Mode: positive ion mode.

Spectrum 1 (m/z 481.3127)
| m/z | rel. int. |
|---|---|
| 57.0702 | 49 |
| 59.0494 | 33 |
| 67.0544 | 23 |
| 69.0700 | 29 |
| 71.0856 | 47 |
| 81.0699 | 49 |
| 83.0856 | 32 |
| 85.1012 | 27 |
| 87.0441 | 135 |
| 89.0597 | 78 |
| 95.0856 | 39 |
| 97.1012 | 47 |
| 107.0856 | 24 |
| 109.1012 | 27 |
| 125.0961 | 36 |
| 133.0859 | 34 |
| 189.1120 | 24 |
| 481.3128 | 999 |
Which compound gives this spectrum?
Tentative composition C25H46NaO7+. Retention time: 8.2 min.
Peak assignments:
- m/z 57.0702 C4H9+
- m/z 59.0494 C3H7O+
- m/z 67.0544 C5H7+
- m/z 69.0700 C5H9+
- m/z 71.0856 C5H11+
- m/z 81.0699 C6H9+
- m/z 83.0856 C6H11+
- m/z 85.1012 C6H13+
- m/z 87.0441 C4H7O2+
- m/z 95.0856 C7H11+
- m/z 97.1012 C7H13+
- m/z 107.0856 C8H11+
- m/z 109.1012 C8H13+
- m/z 125.0961 C8H13O+
- m/z 189.1120 C9H17O4+
- m/z 481.3128 precursor

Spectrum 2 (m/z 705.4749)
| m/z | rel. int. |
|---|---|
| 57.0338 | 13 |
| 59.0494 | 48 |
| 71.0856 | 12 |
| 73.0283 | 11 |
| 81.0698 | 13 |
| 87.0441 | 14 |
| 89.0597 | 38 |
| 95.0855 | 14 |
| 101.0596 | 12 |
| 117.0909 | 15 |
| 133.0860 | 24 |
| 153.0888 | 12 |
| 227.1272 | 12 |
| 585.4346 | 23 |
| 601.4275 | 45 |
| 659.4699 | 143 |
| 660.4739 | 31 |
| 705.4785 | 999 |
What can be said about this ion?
Tentative composition C35H70NaO12+. Another ion of the same compound would help confirm this. Confidence 0.63. Retention time: 8.2 min.
Peak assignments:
- m/z 57.0338 C3H5O+
- m/z 59.0494 C3H7O+
- m/z 71.0856 C5H11+
- m/z 73.0283 C3H5O2+
- m/z 81.0698 C6H9+
- m/z 87.0441 C4H7O2+
- m/z 89.0597 C4H9O2+
- m/z 95.0855 C7H11+
- m/z 101.0596 C5H9O2+
- m/z 117.0909 C6H13O2+
- m/z 133.0860 C6H13O3+
- m/z 153.0888 C7H14NaO2+
- m/z 227.1272 C12H19O4+
- m/z 601.4275 C31H62NaO9+
- m/z 659.4699 C34H68NaO10+ loss of CH2O2
- m/z 705.4785 precursor

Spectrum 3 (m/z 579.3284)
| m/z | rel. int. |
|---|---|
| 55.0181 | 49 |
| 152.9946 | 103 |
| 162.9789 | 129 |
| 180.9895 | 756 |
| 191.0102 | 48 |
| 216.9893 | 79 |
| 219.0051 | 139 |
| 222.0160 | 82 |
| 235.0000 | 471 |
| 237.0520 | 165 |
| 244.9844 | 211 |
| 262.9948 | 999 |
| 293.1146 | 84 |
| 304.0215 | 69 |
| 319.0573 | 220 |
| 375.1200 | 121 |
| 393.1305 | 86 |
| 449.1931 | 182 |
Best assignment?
Tentative composition C28H52O10P+. Confidence 0.67. Retention time: 8.2 min.
Peak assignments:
- m/z 55.0181 C3H3O+
- m/z 152.9946 C3H6O5P+
- m/z 162.9789 C4H4O5P+
- m/z 180.9895 C4H6O6P+
- m/z 191.0102 C6H8O5P+
- m/z 216.9893 C7H6O6P+
- m/z 219.0051 C7H8O6P+
- m/z 235.0000 C7H8O7P+
- m/z 237.0520 C8H14O6P+
- m/z 244.9844 C8H6O7P+
- m/z 262.9948 C8H8O8P+
- m/z 293.1146 C12H22O6P+
- m/z 393.1305 C16H26O9P+
- m/z 449.1931 C20H34O9P+

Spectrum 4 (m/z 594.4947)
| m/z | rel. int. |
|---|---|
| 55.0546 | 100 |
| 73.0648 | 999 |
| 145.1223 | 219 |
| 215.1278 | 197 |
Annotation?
Tentative composition C32H68NO8+. Confidence 0.52. Retention time: 8.2 min.
Peak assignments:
- m/z 55.0546 C4H7+
- m/z 73.0648 C4H9O+
- m/z 145.1223 C8H17O2+
- m/z 215.1278 C11H19O4+
Chance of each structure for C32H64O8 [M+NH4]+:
- 1,6,11,16,21,26,31,36-octaoxacyclotetracontane, C1CCOCCCCOCCCCOCCCCOCCCCOCCCCOCCCCOCCCCOC1 (32%)
- not listed (68%)

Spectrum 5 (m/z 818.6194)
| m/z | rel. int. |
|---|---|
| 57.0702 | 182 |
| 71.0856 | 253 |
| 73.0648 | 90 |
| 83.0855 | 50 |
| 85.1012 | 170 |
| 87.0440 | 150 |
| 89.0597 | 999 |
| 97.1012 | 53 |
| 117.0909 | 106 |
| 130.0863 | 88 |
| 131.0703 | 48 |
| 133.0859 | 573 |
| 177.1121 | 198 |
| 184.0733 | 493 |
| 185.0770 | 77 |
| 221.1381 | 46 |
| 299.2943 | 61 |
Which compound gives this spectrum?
Low-mass fragments fit 133.0859 C6H13O3+, 130.0863 C6H12NO2+, 117.0909 C6H13O2+, 97.1012 C7H13+, 89.0597 C4H9O2+, 87.0440 C4H7O2+, 85.1012 C6H13+, 83.0855 C6H11+, 73.0648 C4H9O+, 71.0856 C5H11+, 57.0702 C4H9+. Retention time: 8.3 min.

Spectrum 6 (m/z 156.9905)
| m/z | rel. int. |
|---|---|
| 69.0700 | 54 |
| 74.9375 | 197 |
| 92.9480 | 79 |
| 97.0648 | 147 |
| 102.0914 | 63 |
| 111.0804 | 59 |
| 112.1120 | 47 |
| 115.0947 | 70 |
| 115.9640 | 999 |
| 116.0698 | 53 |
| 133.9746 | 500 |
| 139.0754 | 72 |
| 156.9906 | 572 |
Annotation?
Likely inorganic or metal-containing ion. This scan alone may not settle the call. Confidence 0.78. Retention time: 8.2 min.

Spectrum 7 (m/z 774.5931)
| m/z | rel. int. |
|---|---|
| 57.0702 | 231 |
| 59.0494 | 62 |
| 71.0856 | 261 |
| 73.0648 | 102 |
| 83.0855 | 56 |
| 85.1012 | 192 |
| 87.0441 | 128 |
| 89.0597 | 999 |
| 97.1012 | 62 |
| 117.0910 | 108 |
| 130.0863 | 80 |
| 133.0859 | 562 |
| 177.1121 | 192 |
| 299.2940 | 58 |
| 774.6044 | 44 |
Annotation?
C39H84NO13+; most likely C39H80O13 as [M+NH4]+. No structure assigned. Confidence 0.78. Retention time: 8.3 min.
Peak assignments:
- m/z 57.0702 C4H9+
- m/z 59.0494 C3H7O+
- m/z 71.0856 C5H11+
- m/z 73.0648 C4H9O+
- m/z 83.0855 C6H11+
- m/z 85.1012 C6H13+
- m/z 87.0441 C4H7O2+
- m/z 89.0597 C4H9O2+
- m/z 97.1012 C7H13+
- m/z 117.0910 C6H13O2+
- m/z 133.0859 C6H13O3+
- m/z 177.1121 C8H17O4+
- m/z 299.2940 C19H39O2+
Chance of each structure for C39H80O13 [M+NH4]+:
- CCCCCCCCCCCCCCCOCCOCCOCCOCCOCCOCCOCCOCCOCCOCCOCCOCCO (8%)
- CCCCCCCCCCCCCOCC(C)OCC(C)OCCOCCOCCOCCOCCOCCOCCOCCOCCOCCO (in silico) (3%)
- CCCCCCCCCCCCOCC(C)OCC(C)OCC(C)OCCOCCOCCOCCOCCOCCOCCOCCOCCO (in silico) (3%)
- not listed (86%)

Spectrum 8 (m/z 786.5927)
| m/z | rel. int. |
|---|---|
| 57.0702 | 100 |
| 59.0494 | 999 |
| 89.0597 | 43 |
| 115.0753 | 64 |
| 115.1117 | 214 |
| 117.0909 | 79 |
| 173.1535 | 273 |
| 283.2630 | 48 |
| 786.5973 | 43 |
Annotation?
Low-mass fragments fit 173.1535 C10H21O2+, 117.0909 C6H13O2+, 115.1117 C7H15O+, 115.0753 C6H11O2+, 59.0494 C3H7O+, 57.0702 C4H9+. Retention time: 8.3 min.

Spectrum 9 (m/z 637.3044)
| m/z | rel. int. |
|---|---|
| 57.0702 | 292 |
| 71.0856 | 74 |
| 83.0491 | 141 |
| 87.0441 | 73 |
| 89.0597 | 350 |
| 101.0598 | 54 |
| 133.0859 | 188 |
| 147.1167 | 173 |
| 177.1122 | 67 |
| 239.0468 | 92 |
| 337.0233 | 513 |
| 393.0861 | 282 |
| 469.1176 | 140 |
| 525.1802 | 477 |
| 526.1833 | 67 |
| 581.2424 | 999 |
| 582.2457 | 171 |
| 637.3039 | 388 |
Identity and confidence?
Tentatively CC(C)(C)c1ccc(OP2(=O)OCC3(CO2)COP(=O)(Oc2ccc(C(C)(C)C)cc2C(C)(C)C)OC3)c(C(C)(C)C)c1 (C33H50O8P2, [M+H]+). Confidence 0.61. Retention time: 8.3 min.
Peak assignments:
- m/z 57.0702 C4H9+
- m/z 71.0856 C5H11+
- m/z 83.0491 C5H7O+
- m/z 87.0441 C4H7O2+
- m/z 101.0598 C5H9O2+
- m/z 147.1167 C11H15+
- m/z 239.0468 C11H12O4P+
- m/z 337.0233 C11H15O8P2+
- m/z 393.0861 C15H23O8P2+
- m/z 469.1176 C21H27O8P2+
- m/z 525.1802 C25H35O8P2+
- m/z 581.2424 C29H43O8P2+ loss of C4H8
- m/z 637.3039 precursor
Chance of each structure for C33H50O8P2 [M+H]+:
- CC(C)(C)c1ccc(OP2(=O)OCC3(CO2)COP(=O)(Oc2ccc(C(C)(C)C)cc2C(C)(C)C)OC3)c(C(C)(C)C)c1 (61%)
- not listed (39%)

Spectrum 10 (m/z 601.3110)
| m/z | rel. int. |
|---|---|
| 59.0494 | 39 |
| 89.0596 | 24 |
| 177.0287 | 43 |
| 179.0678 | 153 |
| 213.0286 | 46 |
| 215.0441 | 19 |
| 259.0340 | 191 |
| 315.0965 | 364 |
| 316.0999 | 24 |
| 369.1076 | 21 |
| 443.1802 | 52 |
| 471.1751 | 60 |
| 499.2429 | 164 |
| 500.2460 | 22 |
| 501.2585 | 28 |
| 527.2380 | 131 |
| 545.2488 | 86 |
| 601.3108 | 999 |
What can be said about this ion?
C28H51NaO10P+; most likely C28H51O10P as [M+Na]+. No structure assigned. Confidence 0.83. Retention time: 8.2 min.
Peak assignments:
- m/z 59.0494 C3H7O+
- m/z 89.0596 C4H9O2+
- m/z 177.0287 C4H11NaO4P+
- m/z 179.0678 C8H12NaO3+
- m/z 213.0286 C7H11NaO4P+
- m/z 215.0441 C7H13NaO4P+
- m/z 259.0340 C8H13NaO6P+
- m/z 315.0965 C12H21NaO6P+
- m/z 369.1076 C15H23NaO7P+
- m/z 443.1802 C19H33NaO8P+
- m/z 471.1751 C20H33NaO9P+
- m/z 499.2429 C23H41NaO8P+
- m/z 501.2585 C23H43NaO8P+
- m/z 527.2380 C24H41NaO9P+ loss of C4H10O
- m/z 545.2488 C24H43NaO10P+ loss of C4H8
- m/z 601.3108 precursor

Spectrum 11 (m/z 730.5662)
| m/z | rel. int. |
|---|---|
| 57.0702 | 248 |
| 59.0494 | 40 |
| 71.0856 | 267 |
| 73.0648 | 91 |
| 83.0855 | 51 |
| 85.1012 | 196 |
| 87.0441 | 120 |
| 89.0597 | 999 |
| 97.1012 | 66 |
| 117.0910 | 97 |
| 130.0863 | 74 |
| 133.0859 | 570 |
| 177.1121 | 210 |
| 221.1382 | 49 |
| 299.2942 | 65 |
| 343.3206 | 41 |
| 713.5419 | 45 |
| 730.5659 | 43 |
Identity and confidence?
Tentative composition C37H80NO12+. Confidence 0.58. Retention time: 8.3 min.
Peak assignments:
- m/z 57.0702 C4H9+
- m/z 59.0494 C3H7O+
- m/z 71.0856 C5H11+
- m/z 73.0648 C4H9O+
- m/z 83.0855 C6H11+
- m/z 85.1012 C6H13+
- m/z 87.0441 C4H7O2+
- m/z 89.0597 C4H9O2+
- m/z 97.1012 C7H13+
- m/z 117.0910 C6H13O2+
- m/z 133.0859 C6H13O3+
- m/z 177.1121 C8H17O4+
- m/z 221.1382 C10H21O5+
- m/z 299.2942 C19H39O2+
- m/z 343.3206 C21H43O3+
- m/z 713.5419 C37H77O12+ loss of NH3
- m/z 730.5659 precursor
Chance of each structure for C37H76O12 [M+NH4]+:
- CCCCCCCCCCCCCCCOCCOCCOCCOCCOCCOCCOCCOCCOCCOCCOCCO (50%)
- not listed (50%)

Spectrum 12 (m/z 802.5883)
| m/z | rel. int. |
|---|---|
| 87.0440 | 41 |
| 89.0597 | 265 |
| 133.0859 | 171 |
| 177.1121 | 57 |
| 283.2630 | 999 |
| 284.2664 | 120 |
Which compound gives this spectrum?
[M+NH4]+ of C40H80O14; probably CCCCCCCCCCCCCCCC(=O)OCCOCCOCCOCCOCCOCCOCCOCCOCCOCCOCCOCCO or a near isomer. Confidence 0.72. Retention time: 8.2 min.
Peak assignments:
- m/z 87.0440 C4H7O2+
- m/z 89.0597 C4H9O2+
- m/z 133.0859 C6H13O3+
- m/z 177.1121 C8H17O4+
- m/z 283.2630 C18H35O2+
Chance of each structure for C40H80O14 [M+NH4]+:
- CCCCCCCCCCCCCCCC(=O)OCCOCCOCCOCCOCCOCCOCCOCCOCCOCCOCCOCCO (72%)
- not listed (28%)

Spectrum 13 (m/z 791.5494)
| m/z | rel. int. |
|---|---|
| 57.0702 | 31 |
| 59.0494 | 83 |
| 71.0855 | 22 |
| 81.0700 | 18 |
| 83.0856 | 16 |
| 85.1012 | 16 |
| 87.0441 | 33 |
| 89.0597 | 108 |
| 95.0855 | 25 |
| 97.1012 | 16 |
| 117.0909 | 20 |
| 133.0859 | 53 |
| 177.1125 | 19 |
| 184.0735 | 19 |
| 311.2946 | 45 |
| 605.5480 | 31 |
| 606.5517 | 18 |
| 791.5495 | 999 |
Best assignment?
Low-mass fragments fit 133.0859 C6H13O3+, 117.0909 C6H13O2+, 97.1012 C7H13+, 95.0855 C7H11+, 89.0597 C4H9O2+, 87.0441 C4H7O2+, 85.1012 C6H13+, 83.0856 C6H11+, 81.0700 C6H9+, 71.0855 C5H11+, 59.0494 C3H7O+, 57.0702 C4H9+. Retention time: 8.3 min.

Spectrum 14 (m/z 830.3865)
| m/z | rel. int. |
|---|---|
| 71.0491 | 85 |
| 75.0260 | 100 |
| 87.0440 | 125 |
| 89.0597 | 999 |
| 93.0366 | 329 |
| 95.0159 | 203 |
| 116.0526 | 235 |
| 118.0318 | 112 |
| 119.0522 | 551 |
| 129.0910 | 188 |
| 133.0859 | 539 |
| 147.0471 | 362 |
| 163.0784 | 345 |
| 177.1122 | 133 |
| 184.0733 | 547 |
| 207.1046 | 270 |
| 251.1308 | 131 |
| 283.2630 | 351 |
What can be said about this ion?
Low-mass fragments fit 133.0859 C6H13O3+, 129.0910 C7H13O2+, 89.0597 C4H9O2+, 87.0440 C4H7O2+, 71.0491 C4H7O+. Retention time: 8.2 min.

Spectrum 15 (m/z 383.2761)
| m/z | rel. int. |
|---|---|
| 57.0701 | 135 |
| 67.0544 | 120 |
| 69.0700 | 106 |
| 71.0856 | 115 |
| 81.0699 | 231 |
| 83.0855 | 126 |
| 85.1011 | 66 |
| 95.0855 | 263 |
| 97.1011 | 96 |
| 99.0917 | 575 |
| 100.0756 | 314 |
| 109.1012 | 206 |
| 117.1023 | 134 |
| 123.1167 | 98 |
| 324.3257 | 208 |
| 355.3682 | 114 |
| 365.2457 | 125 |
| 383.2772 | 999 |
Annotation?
C20H40NaO5+; most likely C20H40O5 as [M+Na]+. No structure assigned. Another ion of the same compound would help confirm this. Confidence 0.77. Retention time: 8.2 min.
Peak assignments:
- m/z 57.0701 C4H9+
- m/z 67.0544 C5H7+
- m/z 69.0700 C5H9+
- m/z 71.0856 C5H11+
- m/z 81.0699 C6H9+
- m/z 83.0855 C6H11+
- m/z 85.1011 C6H13+
- m/z 95.0855 C7H11+
- m/z 97.1011 C7H13+
- m/z 109.1012 C8H13+
- m/z 123.1167 C9H15+
- m/z 383.2772 precursor

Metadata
Source given for the study: built environment
Mass spectrometer: Q Exactive
Preparation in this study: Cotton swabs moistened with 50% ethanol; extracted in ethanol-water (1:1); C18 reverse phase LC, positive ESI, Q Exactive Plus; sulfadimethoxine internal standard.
Method: C18 positive ESI Q Exactive Plus
Setting: teaching building
Extract: 50% ethanol
Material: metal surface swab
Surface location: building_door_handle
Dataset: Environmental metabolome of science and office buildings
Tags: built environment
